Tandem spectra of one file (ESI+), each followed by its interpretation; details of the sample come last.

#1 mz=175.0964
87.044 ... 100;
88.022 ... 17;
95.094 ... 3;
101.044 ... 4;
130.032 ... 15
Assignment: Small ions: 87.044 C4H7O2+. No formula scored well. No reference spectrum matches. tR 0.1 min.

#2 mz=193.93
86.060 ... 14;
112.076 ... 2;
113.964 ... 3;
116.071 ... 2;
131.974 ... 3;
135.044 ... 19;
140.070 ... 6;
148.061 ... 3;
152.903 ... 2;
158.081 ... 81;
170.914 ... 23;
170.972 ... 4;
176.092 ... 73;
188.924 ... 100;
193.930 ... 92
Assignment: No formula scored well. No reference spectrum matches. tR 0.5 min.

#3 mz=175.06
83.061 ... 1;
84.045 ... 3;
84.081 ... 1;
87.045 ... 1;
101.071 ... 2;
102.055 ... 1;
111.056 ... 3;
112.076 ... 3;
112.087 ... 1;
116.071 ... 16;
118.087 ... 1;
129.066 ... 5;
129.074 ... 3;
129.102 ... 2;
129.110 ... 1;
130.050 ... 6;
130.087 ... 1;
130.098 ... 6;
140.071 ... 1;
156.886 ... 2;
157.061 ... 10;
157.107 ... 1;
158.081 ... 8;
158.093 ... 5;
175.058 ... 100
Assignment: Small ions: 130.050 C5H8NO3+, 129.066 C5H9N2O2+, 112.076 C6H10NO+, 111.056 C5H7N2O+, 84.045 C4H6NO+. No formula scored well. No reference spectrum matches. tR 0.5 min.

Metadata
Organism or sample type: Homo sapiens
Instrument: Q Exactive
Study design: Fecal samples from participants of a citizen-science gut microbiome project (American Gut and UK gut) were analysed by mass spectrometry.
Sample metadata: method: Q Exactive; material: feces
Title: AMG SeedGrant
Tags: fecal, American gut, uk gut
Accession: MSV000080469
